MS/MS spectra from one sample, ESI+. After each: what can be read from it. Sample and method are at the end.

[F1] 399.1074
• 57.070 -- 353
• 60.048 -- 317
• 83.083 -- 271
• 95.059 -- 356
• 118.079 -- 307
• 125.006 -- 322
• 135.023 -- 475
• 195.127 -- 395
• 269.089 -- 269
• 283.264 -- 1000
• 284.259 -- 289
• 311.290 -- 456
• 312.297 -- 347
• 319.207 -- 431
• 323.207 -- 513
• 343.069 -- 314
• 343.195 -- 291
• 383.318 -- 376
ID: Fragments with one fitting formula: 57.070 C4H9+. Eluted at 18.7 min.

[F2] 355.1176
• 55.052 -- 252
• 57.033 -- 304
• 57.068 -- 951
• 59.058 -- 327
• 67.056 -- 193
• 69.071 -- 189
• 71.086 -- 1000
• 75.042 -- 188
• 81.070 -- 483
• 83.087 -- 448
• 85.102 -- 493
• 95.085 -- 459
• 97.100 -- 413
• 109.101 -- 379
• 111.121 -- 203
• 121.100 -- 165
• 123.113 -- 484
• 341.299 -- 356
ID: Ion formula probably C20H19O6+. Eluted at 18.6 min.

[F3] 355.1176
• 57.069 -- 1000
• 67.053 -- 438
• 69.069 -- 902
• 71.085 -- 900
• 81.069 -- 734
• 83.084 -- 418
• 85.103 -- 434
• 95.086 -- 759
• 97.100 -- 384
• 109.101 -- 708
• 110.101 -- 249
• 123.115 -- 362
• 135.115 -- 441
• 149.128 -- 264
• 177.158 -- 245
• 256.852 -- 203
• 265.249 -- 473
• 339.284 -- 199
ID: Ion formula probably C20H19O6+. Eluted at 18.4 min.

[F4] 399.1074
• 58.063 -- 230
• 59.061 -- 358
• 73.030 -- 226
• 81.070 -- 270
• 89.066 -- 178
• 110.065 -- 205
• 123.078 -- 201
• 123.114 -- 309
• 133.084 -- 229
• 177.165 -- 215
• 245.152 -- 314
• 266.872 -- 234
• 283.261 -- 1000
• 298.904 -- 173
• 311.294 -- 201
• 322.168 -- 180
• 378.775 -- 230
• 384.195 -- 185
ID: Fragments with one fitting formula: 81.070 C6H9+, 59.061 C2H7N2+. Eluted at 18.6 min.

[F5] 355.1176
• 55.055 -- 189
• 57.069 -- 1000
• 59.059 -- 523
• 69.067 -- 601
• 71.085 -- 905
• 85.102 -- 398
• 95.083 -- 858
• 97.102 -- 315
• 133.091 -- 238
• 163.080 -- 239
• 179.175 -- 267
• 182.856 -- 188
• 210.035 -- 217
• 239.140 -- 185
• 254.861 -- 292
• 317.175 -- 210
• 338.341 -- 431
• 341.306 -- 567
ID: Fragments with one fitting formula: 71.085 C5H11+, 59.059 C2H7N2+, 57.069 C4H9+, 55.055 C4H7+. Eluted at 18.7 min.

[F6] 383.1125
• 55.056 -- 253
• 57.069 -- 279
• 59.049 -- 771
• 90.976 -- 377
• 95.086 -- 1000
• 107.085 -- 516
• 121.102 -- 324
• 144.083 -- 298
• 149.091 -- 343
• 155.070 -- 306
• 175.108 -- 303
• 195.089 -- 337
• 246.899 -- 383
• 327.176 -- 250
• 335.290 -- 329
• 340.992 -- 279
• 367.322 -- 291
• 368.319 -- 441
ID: Fragments with one fitting formula: 107.085 C8H11+, 59.049 C3H7O+. Eluted at 18.7 min.

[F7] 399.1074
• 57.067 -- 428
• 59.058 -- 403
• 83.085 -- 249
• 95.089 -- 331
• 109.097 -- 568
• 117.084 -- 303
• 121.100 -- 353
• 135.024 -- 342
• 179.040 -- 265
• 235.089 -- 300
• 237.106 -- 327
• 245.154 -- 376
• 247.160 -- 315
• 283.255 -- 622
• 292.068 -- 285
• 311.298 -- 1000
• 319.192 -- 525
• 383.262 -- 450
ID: Fragments with one fitting formula: 121.100 C9H13+, 83.085 C6H11+. Eluted at 18.4 min.

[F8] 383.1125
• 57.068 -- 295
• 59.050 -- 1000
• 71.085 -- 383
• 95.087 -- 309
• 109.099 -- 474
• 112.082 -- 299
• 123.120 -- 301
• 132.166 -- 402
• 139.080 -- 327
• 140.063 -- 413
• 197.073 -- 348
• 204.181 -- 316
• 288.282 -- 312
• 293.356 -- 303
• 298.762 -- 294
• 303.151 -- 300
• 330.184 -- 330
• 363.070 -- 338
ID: Ion formula probably C21H19O7+. Some main peaks are unassigned, so the spectrum may be mixed. Eluted at 18.2 min.

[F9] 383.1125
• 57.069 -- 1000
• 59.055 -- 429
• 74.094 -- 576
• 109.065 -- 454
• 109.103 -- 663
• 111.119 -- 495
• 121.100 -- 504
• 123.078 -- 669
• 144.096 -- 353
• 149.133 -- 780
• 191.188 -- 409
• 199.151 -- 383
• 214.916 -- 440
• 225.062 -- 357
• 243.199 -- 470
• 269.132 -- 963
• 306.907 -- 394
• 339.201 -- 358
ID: Ion formula probably C21H19O7+. Some main peaks are unassigned, so the spectrum may be mixed. Eluted at 18.8 min.

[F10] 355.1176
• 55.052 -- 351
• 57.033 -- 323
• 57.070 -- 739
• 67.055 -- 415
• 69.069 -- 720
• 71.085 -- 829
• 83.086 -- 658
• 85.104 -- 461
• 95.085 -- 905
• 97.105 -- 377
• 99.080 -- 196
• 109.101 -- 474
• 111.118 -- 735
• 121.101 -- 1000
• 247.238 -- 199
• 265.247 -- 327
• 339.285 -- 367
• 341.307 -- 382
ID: Ion formula probably C20H19O6+. (p = 0.59). Eluted at 18.2 min.
Assigned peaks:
  57.033 = C3H5O+
  57.070 = C4H9+
  67.055 = C5H7+
  69.069 = C5H9+
  71.085 = C5H11+
  83.086 = C6H11+
  95.085 = C7H11+
  99.080 = C6H11O+
  109.101 = C8H13+
  121.101 = C9H13+

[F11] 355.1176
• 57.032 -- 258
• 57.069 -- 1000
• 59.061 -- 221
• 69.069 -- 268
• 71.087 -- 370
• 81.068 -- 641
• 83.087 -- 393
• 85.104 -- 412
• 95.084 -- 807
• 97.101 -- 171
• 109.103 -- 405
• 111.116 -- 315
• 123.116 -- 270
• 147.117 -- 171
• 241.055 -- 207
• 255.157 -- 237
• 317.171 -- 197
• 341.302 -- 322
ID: Ion formula probably C20H19O6+. Some main peaks are unassigned, so the spectrum may be mixed. Eluted at 18.6 min.

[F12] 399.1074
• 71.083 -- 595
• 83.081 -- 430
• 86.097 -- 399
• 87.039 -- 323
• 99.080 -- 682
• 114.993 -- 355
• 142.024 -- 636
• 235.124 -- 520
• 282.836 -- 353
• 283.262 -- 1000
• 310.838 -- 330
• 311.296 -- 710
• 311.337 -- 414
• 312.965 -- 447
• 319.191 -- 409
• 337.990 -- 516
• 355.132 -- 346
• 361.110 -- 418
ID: Fragments with one fitting formula: 99.080 C6H11O+, 86.097 C5H12N+. Eluted at 18.8 min.

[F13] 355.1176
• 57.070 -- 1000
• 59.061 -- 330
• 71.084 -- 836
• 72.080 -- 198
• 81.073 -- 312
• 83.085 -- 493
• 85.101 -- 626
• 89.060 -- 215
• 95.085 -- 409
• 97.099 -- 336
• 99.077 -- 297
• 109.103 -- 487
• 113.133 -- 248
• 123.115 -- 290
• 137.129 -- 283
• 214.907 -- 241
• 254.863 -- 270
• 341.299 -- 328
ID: Ion formula probably C20H19O6+. Some main peaks are unassigned, so the spectrum may be mixed. Eluted at 18.7 min.

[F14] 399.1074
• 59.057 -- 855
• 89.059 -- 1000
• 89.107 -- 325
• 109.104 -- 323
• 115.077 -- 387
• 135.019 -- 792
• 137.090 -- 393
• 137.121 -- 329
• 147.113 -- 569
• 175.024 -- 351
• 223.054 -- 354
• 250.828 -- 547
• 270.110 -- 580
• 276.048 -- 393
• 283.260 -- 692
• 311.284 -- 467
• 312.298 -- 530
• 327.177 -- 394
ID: Fragments with one fitting formula: 89.107 C4H13N2+, 89.059 C4H9O2+. Eluted at 18.7 min.

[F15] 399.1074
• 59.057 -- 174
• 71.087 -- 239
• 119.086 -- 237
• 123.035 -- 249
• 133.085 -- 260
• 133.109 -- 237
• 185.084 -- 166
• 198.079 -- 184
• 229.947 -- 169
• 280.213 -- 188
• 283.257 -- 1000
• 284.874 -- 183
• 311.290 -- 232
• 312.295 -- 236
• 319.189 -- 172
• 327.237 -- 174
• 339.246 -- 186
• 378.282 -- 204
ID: Fragments with one fitting formula: 119.086 C9H11+. Eluted at 18.5 min.

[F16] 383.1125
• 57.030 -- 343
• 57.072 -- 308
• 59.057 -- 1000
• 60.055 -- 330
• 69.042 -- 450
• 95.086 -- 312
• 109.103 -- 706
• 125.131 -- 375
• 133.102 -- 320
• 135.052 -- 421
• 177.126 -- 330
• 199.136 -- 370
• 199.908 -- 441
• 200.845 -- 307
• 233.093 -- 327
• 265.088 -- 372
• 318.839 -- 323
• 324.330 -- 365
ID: Fragments with one fitting formula: 125.131 C9H17+, 95.086 C7H11+. Eluted at 18.6 min.

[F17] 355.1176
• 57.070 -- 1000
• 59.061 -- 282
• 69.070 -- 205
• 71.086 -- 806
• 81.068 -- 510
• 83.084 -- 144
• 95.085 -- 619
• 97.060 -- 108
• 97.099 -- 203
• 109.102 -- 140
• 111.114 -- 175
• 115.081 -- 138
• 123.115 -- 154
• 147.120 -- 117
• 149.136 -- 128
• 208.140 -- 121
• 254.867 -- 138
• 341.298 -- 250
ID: Ion formula probably C20H19O6+. (p = 0.57). Eluted at 18.9 min.
Assigned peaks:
  57.070 = C4H9+
  69.070 = C5H9+
  71.086 = C5H11+
  95.085 = C7H11+
  109.102 = C8H13+

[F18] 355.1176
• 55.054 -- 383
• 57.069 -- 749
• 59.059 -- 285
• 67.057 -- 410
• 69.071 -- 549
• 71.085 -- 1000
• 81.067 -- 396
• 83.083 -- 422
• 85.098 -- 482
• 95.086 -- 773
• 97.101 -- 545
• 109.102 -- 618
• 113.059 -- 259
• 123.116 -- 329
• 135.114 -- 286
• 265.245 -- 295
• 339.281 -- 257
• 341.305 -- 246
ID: Ion formula probably C20H19O6+. Some main peaks are unassigned, so the spectrum may be mixed. Eluted at 18.5 min.

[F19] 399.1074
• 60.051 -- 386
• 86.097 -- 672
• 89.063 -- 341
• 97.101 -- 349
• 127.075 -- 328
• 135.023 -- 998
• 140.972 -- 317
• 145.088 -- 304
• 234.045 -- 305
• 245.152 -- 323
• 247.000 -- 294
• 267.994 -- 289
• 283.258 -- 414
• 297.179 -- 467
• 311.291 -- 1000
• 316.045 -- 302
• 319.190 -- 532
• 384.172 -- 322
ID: Fragments with one fitting formula: 97.101 C7H13+, 86.097 C5H12N+. Eluted at 18.3 min.

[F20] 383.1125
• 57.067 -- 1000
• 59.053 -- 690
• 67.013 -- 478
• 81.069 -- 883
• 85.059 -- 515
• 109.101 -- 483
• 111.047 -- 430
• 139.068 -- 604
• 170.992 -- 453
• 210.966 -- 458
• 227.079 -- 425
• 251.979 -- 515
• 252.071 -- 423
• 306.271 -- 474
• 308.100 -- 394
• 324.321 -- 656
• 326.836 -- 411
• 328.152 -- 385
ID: Ion formula probably C21H19O7+. Some main peaks are unassigned, so the spectrum may be mixed. Eluted at 18.4 min.

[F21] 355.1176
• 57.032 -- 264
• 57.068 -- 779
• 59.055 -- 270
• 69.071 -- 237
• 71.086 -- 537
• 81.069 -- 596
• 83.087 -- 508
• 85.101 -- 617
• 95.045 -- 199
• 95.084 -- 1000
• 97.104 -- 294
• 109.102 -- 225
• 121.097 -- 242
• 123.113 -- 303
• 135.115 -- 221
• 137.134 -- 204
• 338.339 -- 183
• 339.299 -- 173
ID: Fragments with one fitting formula: 121.097 C4H13N2O2+, 85.101 C6H13+, 71.086 C5H11+. Eluted at 18.4 min.

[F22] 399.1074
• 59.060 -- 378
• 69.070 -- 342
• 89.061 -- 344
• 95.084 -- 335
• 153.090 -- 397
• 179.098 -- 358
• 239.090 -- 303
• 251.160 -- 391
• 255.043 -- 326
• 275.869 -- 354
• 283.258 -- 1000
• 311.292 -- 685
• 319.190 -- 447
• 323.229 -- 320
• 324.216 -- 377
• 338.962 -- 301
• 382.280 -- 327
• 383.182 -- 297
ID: Fragments with one fitting formula: 69.070 C5H9+, 59.060 C2H7N2+. Eluted at 18.5 min.

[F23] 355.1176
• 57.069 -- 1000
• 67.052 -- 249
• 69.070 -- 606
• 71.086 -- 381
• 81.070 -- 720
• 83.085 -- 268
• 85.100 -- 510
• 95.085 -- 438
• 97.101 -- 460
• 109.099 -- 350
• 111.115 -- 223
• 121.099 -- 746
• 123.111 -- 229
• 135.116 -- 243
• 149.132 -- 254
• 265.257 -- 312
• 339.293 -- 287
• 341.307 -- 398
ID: Ion formula probably C20H19O6+. Eluted at 18.3 min.

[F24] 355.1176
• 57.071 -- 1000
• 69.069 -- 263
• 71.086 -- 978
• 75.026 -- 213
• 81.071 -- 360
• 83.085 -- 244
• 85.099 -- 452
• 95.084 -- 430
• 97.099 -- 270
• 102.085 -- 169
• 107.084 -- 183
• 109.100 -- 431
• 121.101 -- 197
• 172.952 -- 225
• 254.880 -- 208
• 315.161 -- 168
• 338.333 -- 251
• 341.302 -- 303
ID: Fragments with one fitting formula: 121.101 C9H13+, 107.084 C8H11+, 83.085 C6H11+, 71.086 C5H11+, 69.069 C5H9+. Eluted at 18.8 min.

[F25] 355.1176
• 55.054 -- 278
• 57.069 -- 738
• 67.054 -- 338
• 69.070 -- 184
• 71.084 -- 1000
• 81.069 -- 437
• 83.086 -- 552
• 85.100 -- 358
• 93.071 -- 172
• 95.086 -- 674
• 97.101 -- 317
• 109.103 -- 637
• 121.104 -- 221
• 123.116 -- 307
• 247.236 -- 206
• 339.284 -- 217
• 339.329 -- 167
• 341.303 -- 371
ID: Ion formula probably C20H19O6+. Eluted at 18.3 min.

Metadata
Organism or sample type: Homo sapiens
Mass spectrometer: 6520 Quadrupole Time-of-Flight LC/MS
Study design: In vitro metabolism of curcumin by human liver microsomes, analysed by LC-MS to detect curcumin metabolites.
Preparation in this study: Curcumin incubated with human liver microsomes in vitro; analysed by LC-QTOF MS on an Agilent 6520.
Treatment: curcumin
Material: human liver microsomes
Setting: in vitro incubation
Title: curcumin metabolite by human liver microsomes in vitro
Keywords: curcumin, metabolite
MassIVE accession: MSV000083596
